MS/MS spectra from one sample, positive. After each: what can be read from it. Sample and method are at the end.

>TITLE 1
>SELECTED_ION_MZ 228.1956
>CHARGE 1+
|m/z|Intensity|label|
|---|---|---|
|210.185|6.4|C13H24NO+ (H2O lost)|
|173.117|7.4||
|163.941|9.1||
|119.086|7.1|C9H11+|
|109.101|100.0|C8H13+|
|95.086|20.3|C7H11+|
|81.070|8.5|C6H9+|
|69.070|7.0|C5H9+|
|67.054|61.0|C5H7+|
|57.034|6.0|C3H5O+|
-> Composition C13H26NO2+; not identified further. This scan alone may not settle the call. Confidence 0.98. It comes off at 278 s.

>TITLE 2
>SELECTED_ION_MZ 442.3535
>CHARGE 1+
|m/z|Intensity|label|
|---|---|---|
|442.354|61.8|precursor|
|312.705|8.9||
|181.896|8.3||
|171.786|7.7||
|85.028|100.0|C4H5O2+|
|50.051|5.2||
-> Composition C25H48NO5+; not identified further. This scan alone may not settle the call. Confidence 0.94. It comes off at 366 s.

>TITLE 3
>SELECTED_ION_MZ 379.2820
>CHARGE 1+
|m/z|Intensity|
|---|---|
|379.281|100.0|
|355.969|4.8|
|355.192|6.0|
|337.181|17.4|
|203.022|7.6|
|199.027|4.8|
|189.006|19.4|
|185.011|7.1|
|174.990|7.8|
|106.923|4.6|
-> Composition C21H40NaO4+; not identified further. This ion alone may not settle the call. It comes off at 496 s.

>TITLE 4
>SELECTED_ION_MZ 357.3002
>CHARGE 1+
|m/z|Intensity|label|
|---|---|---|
|265.252|61.7|C18H33O+ (C3H8O3 lost)|
|247.242|72.0|C18H31+|
|149.133|47.5|C11H17+|
|135.117|85.7|C10H15+|
|121.101|100.0|C9H13+|
|109.101|49.1|C8H13+|
|95.085|72.2|C7H11+|
|83.086|55.7|C6H11+|
|81.070|73.0|C6H9+|
|69.070|58.4|C5H9+|
-> A weak lead: MG 18:1, C21H40O4, [M+H]+. Confidence 0.51. It comes off at 497 s.

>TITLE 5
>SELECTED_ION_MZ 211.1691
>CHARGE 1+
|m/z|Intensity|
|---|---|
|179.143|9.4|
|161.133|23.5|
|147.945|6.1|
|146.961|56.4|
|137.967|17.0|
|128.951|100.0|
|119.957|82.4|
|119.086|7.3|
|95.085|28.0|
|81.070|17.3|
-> Reads as inorganic or metal-containing ion. Confidence 0.80. It comes off at 508 s.

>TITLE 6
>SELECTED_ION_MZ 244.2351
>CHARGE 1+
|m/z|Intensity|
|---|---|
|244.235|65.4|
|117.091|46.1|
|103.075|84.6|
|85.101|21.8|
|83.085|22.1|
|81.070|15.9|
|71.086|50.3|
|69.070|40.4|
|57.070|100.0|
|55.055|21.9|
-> Ion formula probably C15H31O2+. What was isolated is the M+1 isotope of that ion. Confidence 0.69. It comes off at 516 s.

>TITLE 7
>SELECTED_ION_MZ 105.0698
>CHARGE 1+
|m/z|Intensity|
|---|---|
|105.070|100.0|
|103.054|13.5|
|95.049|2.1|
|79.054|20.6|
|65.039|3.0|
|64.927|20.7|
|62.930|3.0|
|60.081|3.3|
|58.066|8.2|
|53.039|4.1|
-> Composition C8H9+; not identified further. It comes off at 531 s.

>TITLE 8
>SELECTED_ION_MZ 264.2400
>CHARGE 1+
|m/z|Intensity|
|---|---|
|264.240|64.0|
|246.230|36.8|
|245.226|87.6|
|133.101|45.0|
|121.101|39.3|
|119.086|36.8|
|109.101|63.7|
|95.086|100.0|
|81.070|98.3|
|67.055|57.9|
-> A weak lead: FA 18:2, C18H32O2, [M+H-H2O]+. What was isolated is the M+1 isotope of that ion. Confidence 0.52. It comes off at 531 s.

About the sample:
Species: Mus musculus
Instrument: Q Exactive
Study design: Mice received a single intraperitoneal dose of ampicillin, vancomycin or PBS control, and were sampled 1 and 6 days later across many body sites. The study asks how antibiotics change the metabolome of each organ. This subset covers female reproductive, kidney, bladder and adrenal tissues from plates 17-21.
Sample: sex: female; extract: methanol-water (1:1); material: ovary; method: C18 reverse phase, positive ESI, Q Exactive
Study: ABX 3D Mouse Plates 17-21
